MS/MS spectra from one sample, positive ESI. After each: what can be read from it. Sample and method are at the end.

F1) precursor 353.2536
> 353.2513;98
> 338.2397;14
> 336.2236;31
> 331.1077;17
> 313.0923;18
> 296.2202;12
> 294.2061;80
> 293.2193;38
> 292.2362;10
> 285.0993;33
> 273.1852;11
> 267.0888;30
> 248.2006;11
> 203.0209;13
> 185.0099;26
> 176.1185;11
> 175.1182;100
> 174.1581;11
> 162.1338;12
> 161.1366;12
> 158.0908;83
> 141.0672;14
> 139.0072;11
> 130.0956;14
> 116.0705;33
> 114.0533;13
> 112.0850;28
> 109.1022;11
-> Best ion formula, uncertain: C18H33N4O3+. Retention time: 4.6 min.

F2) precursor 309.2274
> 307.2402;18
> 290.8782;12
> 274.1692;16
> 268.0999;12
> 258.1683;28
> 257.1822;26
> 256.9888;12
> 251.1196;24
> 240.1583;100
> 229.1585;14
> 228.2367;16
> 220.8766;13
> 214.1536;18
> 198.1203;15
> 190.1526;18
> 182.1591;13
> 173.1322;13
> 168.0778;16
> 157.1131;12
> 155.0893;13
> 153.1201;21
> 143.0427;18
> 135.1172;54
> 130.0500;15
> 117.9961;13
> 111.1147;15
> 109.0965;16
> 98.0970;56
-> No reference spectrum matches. Formula: undetermined. Fragments with one fitting formula: 135.1172 C10H15+, 98.0970 C6H12N+. Retention time: 4.7 min.

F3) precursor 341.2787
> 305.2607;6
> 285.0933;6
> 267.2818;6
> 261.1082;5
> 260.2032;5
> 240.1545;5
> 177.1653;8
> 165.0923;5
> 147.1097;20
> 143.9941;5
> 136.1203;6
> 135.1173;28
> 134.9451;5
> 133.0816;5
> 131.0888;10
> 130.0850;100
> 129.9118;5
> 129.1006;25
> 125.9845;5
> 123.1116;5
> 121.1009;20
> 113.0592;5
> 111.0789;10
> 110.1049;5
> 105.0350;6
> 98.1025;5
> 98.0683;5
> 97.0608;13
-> C19H37N2O3+; most likely C19H36N2O3 as [M+H]+. No structure assigned. Retention time: 4.7 min.
Annotated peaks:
- 305.2607 C19H33N2O+ (loss of 2 H2O)
- 165.0923 C10H13O2+
- 135.1173 C10H15+
- 130.0850 C6H12NO2+
- 121.1009 C9H13+
- 113.0592 C6H9O2+

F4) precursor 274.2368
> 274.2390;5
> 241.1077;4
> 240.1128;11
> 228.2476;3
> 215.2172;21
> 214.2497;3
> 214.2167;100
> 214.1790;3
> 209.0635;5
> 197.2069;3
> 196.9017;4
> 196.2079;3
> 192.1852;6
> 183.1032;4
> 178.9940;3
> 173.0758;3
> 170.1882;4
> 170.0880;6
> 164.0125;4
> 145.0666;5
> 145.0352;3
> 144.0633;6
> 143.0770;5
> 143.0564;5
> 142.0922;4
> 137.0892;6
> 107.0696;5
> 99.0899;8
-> C15H32NO3+; most likely C15H31NO3 as [M+H]+. No structure assigned. Retention time: 4.6 min.
Annotated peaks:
- 274.2390 C15H32NO3+ (precursor)
- 214.2167 C13H28NO+ (loss of C2H4O2)
- 107.0696 C4H11O3+

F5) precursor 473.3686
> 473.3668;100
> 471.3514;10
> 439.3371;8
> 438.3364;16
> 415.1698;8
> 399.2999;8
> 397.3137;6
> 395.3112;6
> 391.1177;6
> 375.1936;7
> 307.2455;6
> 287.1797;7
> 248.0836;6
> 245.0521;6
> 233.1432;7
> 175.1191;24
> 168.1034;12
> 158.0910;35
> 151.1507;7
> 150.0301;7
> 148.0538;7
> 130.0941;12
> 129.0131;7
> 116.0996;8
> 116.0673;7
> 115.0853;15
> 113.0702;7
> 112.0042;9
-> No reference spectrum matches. Formula: undetermined. Fragments with one fitting formula: 115.0853 C5H11N2O+, 112.0042 C4H2NO3+. Retention time: 4.7 min.

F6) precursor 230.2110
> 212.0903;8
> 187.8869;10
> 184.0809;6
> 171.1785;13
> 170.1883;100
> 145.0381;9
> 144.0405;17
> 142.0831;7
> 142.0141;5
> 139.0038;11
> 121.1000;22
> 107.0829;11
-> Best ion formula, uncertain: C13H28NO2+. Some main peaks are unassigned, so the spectrum may be mixed. Retention time: 4.5 min.

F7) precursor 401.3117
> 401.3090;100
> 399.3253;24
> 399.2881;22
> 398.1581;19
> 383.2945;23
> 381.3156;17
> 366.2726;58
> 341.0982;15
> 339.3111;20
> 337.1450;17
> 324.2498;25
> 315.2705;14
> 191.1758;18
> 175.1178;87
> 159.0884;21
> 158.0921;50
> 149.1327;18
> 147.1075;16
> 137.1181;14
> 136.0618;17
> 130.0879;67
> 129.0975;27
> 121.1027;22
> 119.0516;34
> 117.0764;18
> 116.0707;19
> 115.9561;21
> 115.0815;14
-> C20H41N4O4+; most likely C20H40N4O4 as [M+H]+. No structure assigned. Retention time: 4.6 min.

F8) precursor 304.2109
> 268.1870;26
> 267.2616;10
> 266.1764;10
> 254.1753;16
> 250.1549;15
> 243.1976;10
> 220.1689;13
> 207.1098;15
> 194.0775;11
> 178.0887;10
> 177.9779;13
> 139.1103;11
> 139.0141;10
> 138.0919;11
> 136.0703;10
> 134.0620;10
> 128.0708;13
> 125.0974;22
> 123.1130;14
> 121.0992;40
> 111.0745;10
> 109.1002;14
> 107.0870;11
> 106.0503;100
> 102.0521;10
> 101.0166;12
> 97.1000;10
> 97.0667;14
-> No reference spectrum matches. Formula: undetermined. Fragments with one fitting formula: 106.0503 C3H8NO3+, 97.1000 C7H13+. Retention time: 4.7 min.

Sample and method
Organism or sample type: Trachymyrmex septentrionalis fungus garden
MS platform: maXis
Sample metadata: material: fungus garden; method: reverse phase C18, ESI positive, maXis Q-TOF; latitude and longitude as deposited: 34.92 N, 79.35 W; extract: dichloromethane-methanol 2:1
Project: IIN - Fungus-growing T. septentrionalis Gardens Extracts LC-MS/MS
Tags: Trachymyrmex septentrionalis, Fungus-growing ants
